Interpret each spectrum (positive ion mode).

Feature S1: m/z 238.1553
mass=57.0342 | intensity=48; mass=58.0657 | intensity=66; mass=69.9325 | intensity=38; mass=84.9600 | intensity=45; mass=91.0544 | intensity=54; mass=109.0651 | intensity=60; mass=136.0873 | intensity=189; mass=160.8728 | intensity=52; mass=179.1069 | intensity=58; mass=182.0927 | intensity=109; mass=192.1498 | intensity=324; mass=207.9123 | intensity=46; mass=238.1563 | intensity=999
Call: C12H20N3O2+; most likely C12H19N3O2 as [M+H]+. No structure assigned. (p = 0.82). Retention time: 182 s.
Peak formulas, by exact mass: m/z 57.0342 C3H5O+; m/z 58.0657 C3H8N+; m/z 91.0544 C7H7+; m/z 109.0651 C7H9O+; m/z 136.0873 C7H10N3+; m/z 179.1069 C11H15O2+; m/z 182.0927 C8H12N3O2+; m/z 192.1498 C11H18N3+; m/z 238.1563 C12H20N3O2+ (precursor)
Possible structures for C12H19N3O2 [M+H]+ (probability): 17% Cc1cc(C)nc(N(CC(=O)O)CC(C)C)n1; 3% Cc1ncc(N(CC(=O)O)CC(C)C)nc1C; 80% other

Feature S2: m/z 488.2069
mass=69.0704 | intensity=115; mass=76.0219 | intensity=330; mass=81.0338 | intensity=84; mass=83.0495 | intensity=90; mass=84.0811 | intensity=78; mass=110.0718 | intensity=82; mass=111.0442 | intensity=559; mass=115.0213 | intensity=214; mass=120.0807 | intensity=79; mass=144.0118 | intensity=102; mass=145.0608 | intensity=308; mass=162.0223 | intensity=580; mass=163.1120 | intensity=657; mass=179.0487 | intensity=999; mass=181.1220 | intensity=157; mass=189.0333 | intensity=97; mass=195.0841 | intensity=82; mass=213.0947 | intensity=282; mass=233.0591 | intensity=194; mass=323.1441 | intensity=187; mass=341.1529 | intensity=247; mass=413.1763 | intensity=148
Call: Ion formula probably C21H34N3O8S+. (p = 0.58). Retention time: 182 s.
Peak formulas, by exact mass: m/z 69.0704 C5H9+; m/z 76.0219 C2H6NS+; m/z 81.0338 C5H5O+; m/z 83.0495 C5H7O+; m/z 84.0811 C5H10N+; m/z 110.0718 C5H8N3+; m/z 111.0442 C6H7O2+; m/z 115.0213 C5H7OS+; m/z 120.0807 C8H10N+; m/z 144.0118 C5H6NO2S+; m/z 145.0608 C5H9N2O3+; m/z 162.0223 C5H8NO3S+; m/z 163.1120 C11H15O+; m/z 181.1220 C11H17O2+; m/z 195.0841 C11H15OS+; m/z 213.0947 C11H17O2S+; m/z 341.1529 C16H25N2O4S+; m/z 413.1763 C19H29N2O6S+

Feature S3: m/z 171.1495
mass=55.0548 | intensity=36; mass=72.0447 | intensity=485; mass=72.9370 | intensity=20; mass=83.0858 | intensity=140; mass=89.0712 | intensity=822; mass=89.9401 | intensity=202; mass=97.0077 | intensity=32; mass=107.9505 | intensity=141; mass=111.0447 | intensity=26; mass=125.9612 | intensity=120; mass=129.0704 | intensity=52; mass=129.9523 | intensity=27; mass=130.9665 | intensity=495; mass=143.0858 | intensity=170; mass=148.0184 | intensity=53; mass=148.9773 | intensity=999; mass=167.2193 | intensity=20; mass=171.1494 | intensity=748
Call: Ion formula probably C9H19N2O+. Retention time: 185 s.

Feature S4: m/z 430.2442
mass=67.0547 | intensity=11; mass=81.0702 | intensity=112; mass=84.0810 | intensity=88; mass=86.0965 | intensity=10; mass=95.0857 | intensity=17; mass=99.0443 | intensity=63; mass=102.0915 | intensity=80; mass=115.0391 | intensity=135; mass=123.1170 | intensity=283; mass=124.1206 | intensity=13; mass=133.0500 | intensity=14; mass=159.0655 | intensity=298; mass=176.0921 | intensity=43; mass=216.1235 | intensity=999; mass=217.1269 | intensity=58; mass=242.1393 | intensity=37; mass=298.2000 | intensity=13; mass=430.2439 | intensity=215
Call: [M+H]+ of C21H35NO8, probably COC(=O)CCC(=O)OCCN1C(C)(C)CC(OC(=O)CCC(=O)OC)CC1(C)C. Likely class: Carboxylic acids and derivatives. (p = 0.78). Retention time: 185 s.
Peak formulas, by exact mass: m/z 81.0702 C6H9+; m/z 84.0810 C5H10N+ tetrahydropyridinium (piperidine type); m/z 99.0443 C5H7O2+; m/z 102.0915 C5H12NO+; m/z 115.0391 C5H7O3+ (*C(=O)CCC(=O)OC); m/z 123.1170 C9H15+; m/z 159.0655 C7H11O4+ (*CCOC(=O)CCC(=O)OC); m/z 176.0921 C7H14NO4+; m/z 216.1235 C10H18NO4+; m/z 430.2439 C21H36NO8+ (precursor)
Possible structures for C21H35NO8 [M+H]+ (probability): 78% COC(=O)CCC(=O)OCCN1C(C)(C)CC(OC(=O)CCC(=O)OC)CC1(C)C; 22% other

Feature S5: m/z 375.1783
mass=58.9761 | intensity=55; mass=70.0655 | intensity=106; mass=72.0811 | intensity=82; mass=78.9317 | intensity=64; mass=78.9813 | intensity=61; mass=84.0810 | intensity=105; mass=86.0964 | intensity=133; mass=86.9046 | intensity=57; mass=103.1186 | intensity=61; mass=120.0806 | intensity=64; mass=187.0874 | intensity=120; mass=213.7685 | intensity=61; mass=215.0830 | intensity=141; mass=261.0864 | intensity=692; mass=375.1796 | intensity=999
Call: Low-mass fragments fit 120.0806 C8H10N+, 86.0964 C5H12N+, 84.0810 C5H10N+, 72.0811 C4H10N+, 70.0655 C4H8N+. Retention time: 186 s.

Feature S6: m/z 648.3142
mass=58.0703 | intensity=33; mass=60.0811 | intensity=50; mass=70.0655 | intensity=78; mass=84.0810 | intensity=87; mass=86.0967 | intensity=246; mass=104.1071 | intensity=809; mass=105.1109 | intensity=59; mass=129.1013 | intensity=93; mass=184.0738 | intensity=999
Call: Ion formula probably C28H52NNaO12P+. Another ion of the same compound would help confirm this. (p = 0.83). Retention time: 186 s.
Peak formulas, by exact mass: m/z 60.0811 C3H10N+; m/z 70.0655 C4H8N+; m/z 84.0810 C5H10N+; m/z 86.0967 C5H12N+; m/z 104.1071 C5H14NO+

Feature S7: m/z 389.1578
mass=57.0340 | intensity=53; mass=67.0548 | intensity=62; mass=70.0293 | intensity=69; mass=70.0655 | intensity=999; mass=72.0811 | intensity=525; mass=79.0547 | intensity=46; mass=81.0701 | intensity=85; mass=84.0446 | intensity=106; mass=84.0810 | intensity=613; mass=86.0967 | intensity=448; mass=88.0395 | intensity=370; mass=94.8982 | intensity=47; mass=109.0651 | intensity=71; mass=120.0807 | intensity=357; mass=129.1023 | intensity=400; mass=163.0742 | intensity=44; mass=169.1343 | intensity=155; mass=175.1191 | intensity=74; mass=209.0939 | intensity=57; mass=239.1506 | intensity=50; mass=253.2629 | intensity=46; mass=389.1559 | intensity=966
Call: Low-mass fragments fit 169.1343 C9H17N2O+, 129.1023 C6H13N2O+, 120.0807 C8H10N+, 109.0651 C7H9O+, 88.0395 C3H6NO2+, 86.0967 C5H12N+, 84.0810 C5H10N+, 84.0446 C4H6NO+, 81.0701 C6H9+, 72.0811 C4H10N+, 70.0655 C4H8N+, 70.0293 C3H4NO+, 67.0548 C5H7+, 57.0340 C3H5O+. Retention time: 187 s.

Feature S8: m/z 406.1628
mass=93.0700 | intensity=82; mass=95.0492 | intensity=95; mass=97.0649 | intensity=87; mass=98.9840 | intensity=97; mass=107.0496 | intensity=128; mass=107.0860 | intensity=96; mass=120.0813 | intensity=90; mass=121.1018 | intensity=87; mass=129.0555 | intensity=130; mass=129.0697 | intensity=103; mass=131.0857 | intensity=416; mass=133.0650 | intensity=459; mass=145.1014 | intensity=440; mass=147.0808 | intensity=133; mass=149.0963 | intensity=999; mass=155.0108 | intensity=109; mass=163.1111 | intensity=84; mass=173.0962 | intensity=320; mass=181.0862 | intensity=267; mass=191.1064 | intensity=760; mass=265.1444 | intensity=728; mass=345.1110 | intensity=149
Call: Neutral losses: C2H8NO4P to 265.1444. Low-mass fragments fit 149.0963 C10H13O+, 145.1014 C11H13+, 131.0857 C10H11+, 129.0697 C10H9+, 129.0555 C6H9O3+, 121.1018 C9H13+, 120.0813 C8H10N+, 107.0860 C8H11+, 107.0496 C7H7O+, 97.0649 C6H9O+, 95.0492 C6H7O+, 93.0700 C7H9+. Ranked ion formulas (unconfirmed): C17H29NO8P+ (100% of fragment height); C18H29ClNO7+ (100% of fragment height). Retention time: 187 s.

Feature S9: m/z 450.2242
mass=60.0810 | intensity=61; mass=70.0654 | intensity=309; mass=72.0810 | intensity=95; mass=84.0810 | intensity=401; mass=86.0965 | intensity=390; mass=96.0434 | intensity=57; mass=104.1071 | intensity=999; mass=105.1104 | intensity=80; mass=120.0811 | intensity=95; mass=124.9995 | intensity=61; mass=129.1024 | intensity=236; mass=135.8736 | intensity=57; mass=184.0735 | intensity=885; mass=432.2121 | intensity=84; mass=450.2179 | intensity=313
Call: A weak lead: PC 12:2, C20H36NO8P, [M+H]+. A better scan would help confirm this. (p = 0.56). Retention time: 189 s.
Peak formulas, by exact mass: m/z 60.0810 C3H10N+; m/z 70.0654 C4H8N+; m/z 72.0810 C4H10N+; m/z 84.0810 C5H10N+; m/z 86.0965 C5H12N+; m/z 104.1071 C5H14NO+; m/z 120.0811 C8H10N+; m/z 124.9995 C2H6O4P+; m/z 184.0735 C5H15NO4P+

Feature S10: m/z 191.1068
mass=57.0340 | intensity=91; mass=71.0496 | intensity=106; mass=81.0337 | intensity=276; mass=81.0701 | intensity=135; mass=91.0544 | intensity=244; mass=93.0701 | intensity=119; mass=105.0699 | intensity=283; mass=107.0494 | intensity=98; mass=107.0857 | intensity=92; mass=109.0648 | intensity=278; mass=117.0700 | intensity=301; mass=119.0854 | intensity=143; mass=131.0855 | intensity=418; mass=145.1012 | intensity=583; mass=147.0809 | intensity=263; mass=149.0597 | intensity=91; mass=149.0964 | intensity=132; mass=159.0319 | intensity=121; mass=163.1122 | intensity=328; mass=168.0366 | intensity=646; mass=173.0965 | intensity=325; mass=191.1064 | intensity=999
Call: Composition C12H15O2+; not identified further. (p = 1.00). Retention time: 191 s.
Peak formulas, by exact mass: m/z 57.0340 C3H5O+; m/z 71.0496 C4H7O+; m/z 81.0337 C5H5O+; m/z 81.0701 C6H9+; m/z 91.0544 C7H7+; m/z 93.0701 C7H9+; m/z 105.0699 C8H9+; m/z 107.0494 C7H7O+; m/z 107.0857 C8H11+; m/z 109.0648 C7H9O+; m/z 117.0700 C9H9+; m/z 119.0854 C9H11+; m/z 131.0855 C10H11+; m/z 145.1012 C11H13+; m/z 147.0809 C10H11O+; m/z 149.0597 C9H9O2+; m/z 149.0964 C10H13O+; m/z 163.1122 C11H15O+; m/z 173.0965 C12H13O+; m/z 191.1064 C12H15O2+ (precursor)

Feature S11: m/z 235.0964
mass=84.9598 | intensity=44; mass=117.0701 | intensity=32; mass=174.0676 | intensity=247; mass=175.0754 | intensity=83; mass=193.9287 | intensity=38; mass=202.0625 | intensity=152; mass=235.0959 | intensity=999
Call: C13H15O4+; most likely C13H14O4 as [M+H]+. No structure assigned. A better scan would help confirm this. (p = 0.72). Retention time: 191 s.
Peak formulas, by exact mass: m/z 117.0701 C9H9+; m/z 174.0676 C11H10O2+•; m/z 175.0754 C11H11O2+; m/z 202.0625 C12H10O3+•; m/z 235.0959 C13H15O4+ (precursor)

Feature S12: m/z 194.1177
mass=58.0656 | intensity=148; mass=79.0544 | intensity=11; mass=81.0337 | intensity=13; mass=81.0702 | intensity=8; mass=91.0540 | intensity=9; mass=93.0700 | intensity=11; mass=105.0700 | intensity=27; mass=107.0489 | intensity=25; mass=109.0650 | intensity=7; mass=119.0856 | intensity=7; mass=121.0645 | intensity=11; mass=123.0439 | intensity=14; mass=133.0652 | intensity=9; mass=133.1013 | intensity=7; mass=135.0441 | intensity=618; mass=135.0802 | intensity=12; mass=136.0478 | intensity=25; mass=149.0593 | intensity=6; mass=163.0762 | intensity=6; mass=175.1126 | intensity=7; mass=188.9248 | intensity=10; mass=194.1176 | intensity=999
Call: Tentatively (4-carboxyphenyl)methyl-trimethylazanium, C[N+](C)(C)Cc1ccc(C(=O)O)cc1 (C11H16NO2, [M]+). (p = 0.56). Retention time: 192 s.
Peak formulas, by exact mass: m/z 58.0656 C3H8N+; m/z 105.0700 C8H9+; m/z 135.0441 C8H7O2+; m/z 194.1176 C11H16NO2+ (precursor)
Possible structures for C11H16NO2 [M]+ (probability): 56% (4-carboxyphenyl)methyl-trimethylazanium, C[N+](C)(C)Cc1ccc(C(=O)O)cc1; 6% (3-carboxyphenyl)methyl-trimethylazanium, C[N+](C)(C)Cc1cccc(C(=O)O)c1; 38% other

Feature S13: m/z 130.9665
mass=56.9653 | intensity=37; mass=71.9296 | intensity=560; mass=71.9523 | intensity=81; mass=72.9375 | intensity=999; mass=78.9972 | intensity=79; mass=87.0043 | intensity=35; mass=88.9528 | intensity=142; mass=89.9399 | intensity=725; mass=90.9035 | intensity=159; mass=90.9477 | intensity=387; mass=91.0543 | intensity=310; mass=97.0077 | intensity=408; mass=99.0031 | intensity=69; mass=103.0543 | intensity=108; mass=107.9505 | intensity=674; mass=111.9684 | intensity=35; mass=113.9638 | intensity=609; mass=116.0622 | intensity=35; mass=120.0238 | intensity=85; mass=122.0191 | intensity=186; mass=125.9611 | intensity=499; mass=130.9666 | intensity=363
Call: Likely iron adduct ion: FeC2H5NO2+. (p = 0.97). Retention time: 194 s.

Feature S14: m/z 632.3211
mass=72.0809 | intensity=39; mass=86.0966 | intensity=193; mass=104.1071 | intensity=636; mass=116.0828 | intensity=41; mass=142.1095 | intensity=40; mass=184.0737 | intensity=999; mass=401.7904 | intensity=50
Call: Low-mass fragments fit 104.1071 C5H14NO+, 86.0966 C5H12N+. Ranked ion formulas (unconfirmed): C37H46NO8+ (86% of fragment height). Retention time: 194 s.

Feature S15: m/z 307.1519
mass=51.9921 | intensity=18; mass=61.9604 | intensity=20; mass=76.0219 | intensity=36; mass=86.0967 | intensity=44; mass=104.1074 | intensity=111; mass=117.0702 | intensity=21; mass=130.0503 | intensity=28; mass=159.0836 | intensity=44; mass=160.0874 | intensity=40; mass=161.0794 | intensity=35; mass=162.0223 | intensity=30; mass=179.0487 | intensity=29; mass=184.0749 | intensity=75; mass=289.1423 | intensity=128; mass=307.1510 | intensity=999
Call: Neutral losses: H2O to 289.1423. Low-mass fragments fit 130.0503 C5H8NO3+, 117.0702 C9H9+, 104.1074 C5H14NO+, 86.0967 C5H12N+. Retention time: 195 s.

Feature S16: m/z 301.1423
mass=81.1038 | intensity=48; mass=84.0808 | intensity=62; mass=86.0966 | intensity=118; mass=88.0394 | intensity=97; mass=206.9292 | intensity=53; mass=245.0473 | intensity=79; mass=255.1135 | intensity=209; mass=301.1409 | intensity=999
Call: Low-mass fragments fit 88.0394 C3H6NO2+, 86.0966 C5H12N+, 84.0808 C5H10N+. Retention time: 196 s.

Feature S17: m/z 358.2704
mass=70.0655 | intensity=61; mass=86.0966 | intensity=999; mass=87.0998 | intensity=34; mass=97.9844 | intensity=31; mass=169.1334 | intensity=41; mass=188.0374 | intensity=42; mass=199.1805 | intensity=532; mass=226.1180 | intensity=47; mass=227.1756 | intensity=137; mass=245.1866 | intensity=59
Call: C18H36N3O4+; most likely C18H35N3O4 as [M+H]+. No structure assigned. (p = 0.98). Retention time: 197 s.
Peak formulas, by exact mass: m/z 70.0655 C4H8N+; m/z 86.0966 C5H12N+; m/z 169.1334 C9H17N2O+; m/z 199.1805 C11H23N2O+; m/z 227.1756 C12H23N2O2+; m/z 245.1866 C12H25N2O3+
Possible structures for C18H35N3O4 [M+H]+ (probability): 15% Leu-leu-leu, CC(C)CC(N)C(=O)NC(CC(C)C)C(=O)NC(CC(C)C)C(=O)O; 4% Ile-Ile-Ile, CCC(C)C(N)C(=O)NC(C(=O)NC(C(=O)O)C(C)CC)C(C)CC; 81% other

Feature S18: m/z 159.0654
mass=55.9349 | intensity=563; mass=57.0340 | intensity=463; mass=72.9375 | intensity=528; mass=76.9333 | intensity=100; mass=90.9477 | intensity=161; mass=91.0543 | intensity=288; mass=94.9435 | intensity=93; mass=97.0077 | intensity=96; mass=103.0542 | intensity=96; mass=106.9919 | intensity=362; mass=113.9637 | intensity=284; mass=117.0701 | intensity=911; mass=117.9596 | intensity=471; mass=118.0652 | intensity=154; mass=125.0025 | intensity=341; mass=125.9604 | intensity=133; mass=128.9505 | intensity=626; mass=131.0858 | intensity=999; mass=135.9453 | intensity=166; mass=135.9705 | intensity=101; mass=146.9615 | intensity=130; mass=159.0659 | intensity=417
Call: Ion formula probably C7H11O4+. A better scan would help confirm this. Much of the strong signal is not assigned to this ion. Retention time: 199 s.

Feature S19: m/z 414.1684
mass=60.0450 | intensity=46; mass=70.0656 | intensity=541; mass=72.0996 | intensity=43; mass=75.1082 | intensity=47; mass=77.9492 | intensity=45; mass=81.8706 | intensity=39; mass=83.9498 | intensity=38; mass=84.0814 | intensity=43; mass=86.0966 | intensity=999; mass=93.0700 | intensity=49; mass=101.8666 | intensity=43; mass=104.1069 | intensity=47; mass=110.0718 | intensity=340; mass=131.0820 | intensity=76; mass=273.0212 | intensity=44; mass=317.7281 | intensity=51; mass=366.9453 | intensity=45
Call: Low-mass fragments fit 131.0820 C5H11N2O2+, 86.0966 C5H12N+, 70.0656 C4H8N+. Ranked ion formulas (unconfirmed): C18H28N3O6S+ (65% of fragment height). Retention time: 200 s.

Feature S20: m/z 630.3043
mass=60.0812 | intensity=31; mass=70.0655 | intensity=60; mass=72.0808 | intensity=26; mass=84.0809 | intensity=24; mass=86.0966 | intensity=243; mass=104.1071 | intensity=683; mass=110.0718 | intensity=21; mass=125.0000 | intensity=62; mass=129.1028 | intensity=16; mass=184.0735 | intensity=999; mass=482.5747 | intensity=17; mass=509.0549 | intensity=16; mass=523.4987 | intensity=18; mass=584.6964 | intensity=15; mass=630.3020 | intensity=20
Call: Low-mass fragments fit 104.1071 C5H14NO+, 86.0966 C5H12N+, 70.0655 C4H8N+. Retention time: 200 s.

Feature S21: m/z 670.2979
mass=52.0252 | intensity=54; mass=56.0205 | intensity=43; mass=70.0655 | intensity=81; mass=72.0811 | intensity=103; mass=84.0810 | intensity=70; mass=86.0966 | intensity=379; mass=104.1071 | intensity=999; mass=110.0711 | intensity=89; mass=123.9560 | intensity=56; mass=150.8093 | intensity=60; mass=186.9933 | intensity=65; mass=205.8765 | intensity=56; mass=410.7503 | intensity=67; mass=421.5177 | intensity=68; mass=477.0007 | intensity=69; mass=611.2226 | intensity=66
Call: Low-mass fragments fit 110.0711 C5H8N3+, 104.1071 C5H14NO+, 86.0966 C5H12N+, 84.0810 C5H10N+, 72.0811 C4H10N+, 70.0655 C4H8N+. Retention time: 201 s.

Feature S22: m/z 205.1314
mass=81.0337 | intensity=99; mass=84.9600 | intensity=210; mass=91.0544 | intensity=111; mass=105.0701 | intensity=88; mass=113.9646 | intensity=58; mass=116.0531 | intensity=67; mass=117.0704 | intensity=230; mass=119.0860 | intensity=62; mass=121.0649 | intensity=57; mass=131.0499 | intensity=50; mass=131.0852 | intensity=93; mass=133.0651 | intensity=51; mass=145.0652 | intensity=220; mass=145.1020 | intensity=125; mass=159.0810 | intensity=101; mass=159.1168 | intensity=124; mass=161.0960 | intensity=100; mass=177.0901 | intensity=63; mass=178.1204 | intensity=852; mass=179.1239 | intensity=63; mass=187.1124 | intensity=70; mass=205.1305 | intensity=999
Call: Ion formula probably C10H18N2NaO+. (p = 0.73). Retention time: 202 s.
Peak formulas, by exact mass: m/z 81.0337 C5H5O+; m/z 91.0544 C7H7+; m/z 105.0701 C8H9+; m/z 117.0704 C9H9+; m/z 119.0860 C9H11+; m/z 121.0649 C8H9O+; m/z 131.0852 C10H11+; m/z 178.1204 C9H17NNaO+; m/z 205.1305 C10H18N2NaO+ (precursor)

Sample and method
Organism: Mus musculus
MS platform: Q Exactive
Preparation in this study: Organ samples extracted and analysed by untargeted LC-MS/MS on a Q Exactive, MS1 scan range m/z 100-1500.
Sample: sex: female; material: heart
Study: ABX 3D Mouse Plates 22-28
MassIVE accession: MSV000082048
